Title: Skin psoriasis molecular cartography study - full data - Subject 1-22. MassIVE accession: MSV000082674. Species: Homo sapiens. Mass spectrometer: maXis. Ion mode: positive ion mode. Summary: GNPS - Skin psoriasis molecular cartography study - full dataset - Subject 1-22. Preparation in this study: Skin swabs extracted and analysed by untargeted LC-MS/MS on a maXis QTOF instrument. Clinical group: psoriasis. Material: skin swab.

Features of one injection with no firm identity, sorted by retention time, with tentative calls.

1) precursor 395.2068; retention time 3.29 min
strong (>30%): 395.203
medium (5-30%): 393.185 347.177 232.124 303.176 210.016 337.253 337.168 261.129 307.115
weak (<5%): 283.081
Best ion formula, uncertain: C19H32NaO7+. Another ion of the same compound would help confirm this.

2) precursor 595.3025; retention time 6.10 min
strong (>30%): 279.139 [C19H19O2+] 577.296 [C38H41O5+ (H2O lost)] 559.282 [C38H39O4+ (2 H2O lost)] 295.135 [C19H19O3+] 223.072 560.291 [C38H40O4+•]
medium (5-30%): 575.287 277.128 193.049 [C10H9O4+] 177.112 234.101 253.087 [C16H13O3+] 499.033 263.147 [C12H23O6+] 187.110 [C13H15O+] 121.102 [C9H13+] 561.312 561.275 344.152 87.042 311.123 223.109
Best ion formula, uncertain: C38H43O6+. A better scan would help confirm this.

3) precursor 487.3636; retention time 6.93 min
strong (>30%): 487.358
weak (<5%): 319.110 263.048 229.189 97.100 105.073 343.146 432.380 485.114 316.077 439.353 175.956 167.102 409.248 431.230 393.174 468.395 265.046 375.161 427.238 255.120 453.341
Best ion formula, uncertain: C25H52NaO7+. Another ion of the same compound would help confirm this.

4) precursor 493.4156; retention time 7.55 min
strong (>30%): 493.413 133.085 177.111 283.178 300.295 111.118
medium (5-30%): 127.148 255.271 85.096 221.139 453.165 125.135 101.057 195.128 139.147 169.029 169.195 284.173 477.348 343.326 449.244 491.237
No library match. Formula: undetermined. Low-mass fragments fit 169.195 C12H25+, 139.147 C10H19+, 127.148 C9H19+, 111.118 C8H15+.
